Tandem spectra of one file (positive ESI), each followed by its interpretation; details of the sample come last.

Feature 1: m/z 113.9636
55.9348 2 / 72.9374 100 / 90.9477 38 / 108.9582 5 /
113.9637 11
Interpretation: Likely iron adduct ion: FeC2H4NO+. Confidence 0.97. Retention 224 s.

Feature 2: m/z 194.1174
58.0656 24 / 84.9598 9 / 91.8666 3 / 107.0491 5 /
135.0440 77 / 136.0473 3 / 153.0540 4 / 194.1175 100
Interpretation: [M]+ of C11H16NO2; best candidate, uncertain: (4-carboxyphenyl)methyl-trimethylazanium, C[N+](C)(C)Cc1ccc(C(=O)O)cc1. Confidence 0.57. Retention 307 s.
Annotated peaks: 58.0656 = C3H8N+; 107.0491 = C7H7O+; 135.0440 = C8H7O2+; 194.1175 = precursor
Candidates for C11H16NO2 [M]+, with the chance of each: (4-carboxyphenyl)methyl-trimethylazanium, C[N+](C)(C)Cc1ccc(C(=O)O)cc1: 0.57; (3-carboxyphenyl)methyl-trimethylazanium, C[N+](C)(C)Cc1cccc(C(=O)O)c1: 0.06; not listed: 0.37

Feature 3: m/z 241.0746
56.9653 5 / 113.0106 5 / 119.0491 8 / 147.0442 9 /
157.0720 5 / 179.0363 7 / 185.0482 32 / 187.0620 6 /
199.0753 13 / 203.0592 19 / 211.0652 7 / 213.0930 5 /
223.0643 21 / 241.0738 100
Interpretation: Precursor loses H2O to 223.0643, CH2O to 211.0652. Retention 221 s.

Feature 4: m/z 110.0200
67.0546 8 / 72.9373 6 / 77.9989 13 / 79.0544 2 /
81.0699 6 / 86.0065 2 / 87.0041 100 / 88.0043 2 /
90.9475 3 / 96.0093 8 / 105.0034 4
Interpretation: Likely magnesium adduct ion: MgC2H4N3O+. A better scan would help confirm this. Confidence 0.90. Retention 229 s.

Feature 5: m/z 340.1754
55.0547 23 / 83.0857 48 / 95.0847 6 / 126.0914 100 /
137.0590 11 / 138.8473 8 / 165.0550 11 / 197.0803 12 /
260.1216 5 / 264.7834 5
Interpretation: Best ion formula, uncertain: C17H26NO6+. Confidence 0.86. Retention 223 s.
Annotated peaks: 55.0547 = C4H7+; 83.0857 = C6H11+; 95.0847 = C7H11+; 126.0914 = C7H12NO+; 137.0590 = C8H9O2+; 165.0550 = C9H9O3+; 197.0803 = C10H13O4+

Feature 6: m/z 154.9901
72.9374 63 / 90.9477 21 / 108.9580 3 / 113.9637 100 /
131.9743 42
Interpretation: Reads as inorganic or metal-containing ion. Confidence 0.80. Retention 299 s.

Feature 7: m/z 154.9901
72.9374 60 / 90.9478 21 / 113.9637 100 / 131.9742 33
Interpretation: Reads as inorganic or metal-containing ion. Confidence 0.80. Retention 267 s.

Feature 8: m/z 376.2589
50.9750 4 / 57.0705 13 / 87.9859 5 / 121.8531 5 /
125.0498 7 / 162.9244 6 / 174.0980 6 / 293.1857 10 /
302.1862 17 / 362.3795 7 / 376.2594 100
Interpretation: [M+H]+ of C21H33N3O3; best candidate, uncertain: CC(C)(C)C(=O)Nc1cc(NC(=O)C(C)(C)C)cc(NC(=O)C(C)(C)C)c1. A better scan would help confirm this. Confidence 0.69. Retention 316 s.
Annotated peaks: 57.0705 = C4H9+; 293.1857 = C16H25N2O3+; 302.1862 = C17H24N3O2+; 376.2594 = precursor
Candidates for C21H33N3O3 [M+H]+, with the chance of each: CC(C)(C)C(=O)Nc1cc(NC(=O)C(C)(C)C)cc(NC(=O)C(C)(C)C)c1: 0.69; not listed: 0.31

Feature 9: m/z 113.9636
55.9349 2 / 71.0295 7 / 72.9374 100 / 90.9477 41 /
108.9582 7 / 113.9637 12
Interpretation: Likely iron adduct ion: FeC2H4NO+. Confidence 0.97. Retention 287 s.

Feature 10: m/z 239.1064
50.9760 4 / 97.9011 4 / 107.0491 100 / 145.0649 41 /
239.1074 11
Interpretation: Likely formula C16H14O2 ([M+H]+, ion C16H15O2+). Confidence 0.88. Retention 225 s.
Annotated peaks: 107.0491 = C7H7O+; 145.0649 = C10H9O+; 239.1074 = precursor
Candidates for C16H14O2 [M+H]+, with the chance of each: CC1C2Oc3ccccc3C1Oc1ccccc12: 0.06; 4-(3-methyl-4H-chromen-2-yl)phenol, CC1=C(c2ccc(O)cc2)Oc2ccccc2C1: 0.04; 4-[(4-prop-2-ynoxyphenyl)methyl]phenol, C#CCOc1ccc(Cc2ccc(O)cc2)cc1: 0.04; not listed: 0.86

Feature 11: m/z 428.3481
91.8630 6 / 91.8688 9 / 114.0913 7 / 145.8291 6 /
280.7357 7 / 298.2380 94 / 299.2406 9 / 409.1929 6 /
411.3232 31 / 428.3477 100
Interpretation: Likely formula C23H45N3O4 ([M+H]+, ion C23H46N3O4+). Class: Fatty Acyls. Confidence 0.90. Retention 240 s.
Annotated peaks: 114.0913 = C6H12NO+; 298.2380 = C17H32NO3+; 428.3477 = precursor
Candidates for C23H45N3O4 [M+H]+, with the chance of each: CC(=O)NCCCCNCCCNC(=O)CCCCCCCCCCCCC(=O)O (in silico): 0.20; CC(=O)NCCCNCCCCNC(=O)CCCCCCCCCCCCC(=O)O (in silico): 0.04; not listed: 0.76

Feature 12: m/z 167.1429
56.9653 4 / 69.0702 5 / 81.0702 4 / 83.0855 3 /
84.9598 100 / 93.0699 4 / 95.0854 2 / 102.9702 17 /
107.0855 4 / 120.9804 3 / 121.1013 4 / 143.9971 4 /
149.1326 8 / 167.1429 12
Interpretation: The ion is C11H19O+. Some main peaks are unassigned, so the spectrum may be mixed. Retention 253 s.

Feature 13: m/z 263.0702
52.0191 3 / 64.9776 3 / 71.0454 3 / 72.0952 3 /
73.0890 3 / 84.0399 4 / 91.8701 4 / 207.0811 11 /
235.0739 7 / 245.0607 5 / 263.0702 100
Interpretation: Best ion formula, uncertain: C17H11O3+. Retention 224 s.

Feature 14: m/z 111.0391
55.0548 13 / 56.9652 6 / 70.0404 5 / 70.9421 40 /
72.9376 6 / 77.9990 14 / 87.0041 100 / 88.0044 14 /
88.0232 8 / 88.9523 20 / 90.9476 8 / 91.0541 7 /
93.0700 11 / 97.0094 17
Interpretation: No confident match or formula. Retention 281 s.

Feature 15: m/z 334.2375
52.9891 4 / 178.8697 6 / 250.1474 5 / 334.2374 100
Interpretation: The ion is C20H32NO3+. Retention 239 s.

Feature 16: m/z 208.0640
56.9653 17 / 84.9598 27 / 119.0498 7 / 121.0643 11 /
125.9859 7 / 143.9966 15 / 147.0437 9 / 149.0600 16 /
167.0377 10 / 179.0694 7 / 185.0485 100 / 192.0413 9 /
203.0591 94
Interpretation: Likely calcium adduct ion: CaC9H14NO2+. Confidence 0.76. Retention 270 s.

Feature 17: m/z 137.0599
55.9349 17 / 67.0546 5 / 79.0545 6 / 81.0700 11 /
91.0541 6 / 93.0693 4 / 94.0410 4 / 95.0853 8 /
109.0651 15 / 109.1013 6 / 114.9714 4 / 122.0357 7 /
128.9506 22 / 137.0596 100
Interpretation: The ion is C8H9O2+. Retention 241 s.

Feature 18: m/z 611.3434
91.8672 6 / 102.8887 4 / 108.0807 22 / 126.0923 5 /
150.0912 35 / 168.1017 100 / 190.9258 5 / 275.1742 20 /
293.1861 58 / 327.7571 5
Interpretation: Best ion formula, uncertain: C33H47N4O7+. Class: Tetrapyrroles and derivatives. A better scan would help confirm this. Confidence 0.83. Retention 269 s.
Annotated peaks: 108.0807 = C7H10N+; 126.0923 = C7H12NO+; 150.0912 = C9H12NO+; 168.1017 = C9H14NO2+; 293.1861 = C16H25N2O3+

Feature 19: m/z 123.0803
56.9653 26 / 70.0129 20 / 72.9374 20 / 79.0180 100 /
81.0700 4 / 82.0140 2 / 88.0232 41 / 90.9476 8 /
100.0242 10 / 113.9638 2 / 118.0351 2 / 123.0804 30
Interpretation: Likely formula C8H10O ([M+H]+, ion C8H11O+). Retention 315 s.

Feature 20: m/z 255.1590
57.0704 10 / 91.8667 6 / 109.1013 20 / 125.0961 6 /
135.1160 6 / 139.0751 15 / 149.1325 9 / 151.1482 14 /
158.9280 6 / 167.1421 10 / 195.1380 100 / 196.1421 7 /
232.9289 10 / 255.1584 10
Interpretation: Likely formula C14H22O4 ([M+H]+, ion C14H23O4+). Confidence 0.87. Retention 282 s.
Annotated peaks: 57.0704 = C4H9+; 109.1013 = C8H13+; 125.0961 = C8H13O+; 135.1160 = C10H15+; 139.0751 = C8H11O2+; 149.1325 = C11H17+; 151.1482 = C11H19+; 167.1421 = C11H19O+; 195.1380 = C12H19O2+; 255.1584 = precursor

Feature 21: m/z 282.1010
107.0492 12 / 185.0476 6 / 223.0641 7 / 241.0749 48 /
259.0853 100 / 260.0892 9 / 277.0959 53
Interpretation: Reads as metal adduct ion. Confidence 0.75. Retention 222 s.

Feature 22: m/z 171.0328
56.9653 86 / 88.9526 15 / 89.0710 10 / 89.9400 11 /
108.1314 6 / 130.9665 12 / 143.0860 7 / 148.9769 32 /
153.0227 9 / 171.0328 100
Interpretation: Precursor loses H2O to 153.0227. Retention 222 s.

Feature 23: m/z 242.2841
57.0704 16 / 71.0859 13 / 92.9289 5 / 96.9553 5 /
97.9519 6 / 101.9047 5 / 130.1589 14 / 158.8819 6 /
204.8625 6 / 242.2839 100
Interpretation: The ion is C16H36N+. Class: Organonitrogen compounds. A better scan would help confirm this. Confidence 0.98. Retention 323 s.
Annotated peaks: 57.0704 = C4H9+; 71.0859 = C5H11+; 130.1589 = C8H20N+; 242.2839 = precursor

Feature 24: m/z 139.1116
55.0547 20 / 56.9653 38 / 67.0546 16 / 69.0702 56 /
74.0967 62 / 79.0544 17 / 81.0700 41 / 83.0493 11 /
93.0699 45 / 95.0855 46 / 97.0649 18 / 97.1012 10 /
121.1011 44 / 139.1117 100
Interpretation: The ion is C9H15O+. Confidence 1.00. Retention 221 s.
Annotated peaks: 55.0547 = C4H7+; 67.0546 = C5H7+; 69.0702 = C5H9+; 79.0544 = C6H7+; 81.0700 = C6H9+; 83.0493 = C5H7O+; 93.0699 = C7H9+; 95.0855 = C7H11+; 97.0649 = C6H9O+; 97.1012 = C7H13+; 121.1011 = C9H13+; 139.1117 = precursor
Candidates, with the chance of each: Trans,cis-2,6-Nonadienal, CCC=CCCC=CC=O as [M+H]+: 0.10; 4-Hydroxynonenal, CCCCCC(O)C=CC=O as [M+H-H2O]+: 0.05; 2-prop-2-enylcyclohexan-1-one, C=CCC1CCCCC1=O as [M+H]+: 0.03; not listed: 0.82

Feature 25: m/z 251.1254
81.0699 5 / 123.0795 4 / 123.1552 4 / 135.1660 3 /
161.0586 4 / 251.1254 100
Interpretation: Best ion formula, uncertain: C12H20NaO4+. A better scan would help confirm this. Retention 241 s.

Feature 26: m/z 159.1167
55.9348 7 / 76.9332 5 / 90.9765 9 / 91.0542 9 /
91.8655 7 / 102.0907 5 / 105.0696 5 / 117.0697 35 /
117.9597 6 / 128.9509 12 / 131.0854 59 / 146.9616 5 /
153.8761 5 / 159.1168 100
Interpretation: The ion is C12H15+. A better scan would help confirm this. Confidence 0.98. Retention 271 s.
Annotated peaks: 91.0542 = C7H7+; 105.0696 = C8H9+; 117.0697 = C9H9+; 131.0854 = C10H11+; 159.1168 = precursor
Candidates for C12H16O [M+H-H2O]+, with the chance of each: 1,6-dimethyl-3,4-dihydro-2H-naphthalen-1-ol, Cc1ccc2c(c1)CCCC2(C)O: 0.05; 4,6-dimethyl-1,2,3,4-tetrahydronaphthalen-1-ol, Cc1ccc2c(c1)C(C)CCC2O: 0.04; 4,5-dimethyl-1,2,3,4-tetrahydronaphthalen-1-ol, Cc1cccc2c1C(C)CCC2O: 0.03; not listed: 0.88

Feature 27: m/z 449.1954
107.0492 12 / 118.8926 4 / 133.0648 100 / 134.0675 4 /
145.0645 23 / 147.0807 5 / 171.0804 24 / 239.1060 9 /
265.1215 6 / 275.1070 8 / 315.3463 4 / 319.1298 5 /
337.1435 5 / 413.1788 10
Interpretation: Likely formula C27H28O6 ([M+H]+, ion C27H29O6+). Confidence 0.90. Retention 247 s.
Annotated peaks: 107.0492 = C7H7O+; 133.0648 = C9H9O+; 145.0645 = C10H9O+; 147.0807 = C10H11O+; 171.0804 = C12H11O+; 239.1060 = C16H15O2+; 265.1215 = C18H17O2+; 275.1070 = C19H15O2+; 337.1435 = C21H21O4+

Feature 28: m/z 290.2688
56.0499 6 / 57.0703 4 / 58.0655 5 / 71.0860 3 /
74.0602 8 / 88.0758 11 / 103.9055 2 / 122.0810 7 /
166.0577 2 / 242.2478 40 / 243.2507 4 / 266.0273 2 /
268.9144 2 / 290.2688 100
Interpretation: Likely formula C16H35NO3 ([M+H]+, ion C16H36NO3+). Class: Organonitrogen compounds. Confidence 0.88. Retention 306 s.
Annotated peaks: 56.0499 = C3H6N+; 57.0703 = C4H9+; 58.0655 = C3H8N+; 71.0860 = C5H11+; 74.0602 = C3H8NO+; 88.0758 = C4H10NO+; 122.0810 = C4H12NO3+; 242.2478 = C15H32NO+; 290.2688 = precursor
Candidates for C16H35NO3 [M+H]+, with the chance of each: N,N-bis(2-hydroxyethyl)dodecan-1-amine oxide, CCCCCCCCCCCC[N+]([O-])(CCO)CCO: 0.49; not listed: 0.51

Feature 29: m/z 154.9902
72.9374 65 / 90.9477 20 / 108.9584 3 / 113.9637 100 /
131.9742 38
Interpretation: Reads as inorganic or metal-containing ion. Confidence 0.80. Retention 226 s.

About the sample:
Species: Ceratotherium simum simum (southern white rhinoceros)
MS platform: Q Exactive
Material: feces
Health: healthy
Method: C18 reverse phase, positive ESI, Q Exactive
Extract: methanol-water (1:1)
Sex: male
Project: SD Zoo - Rhino fecal samples 2019
Accession: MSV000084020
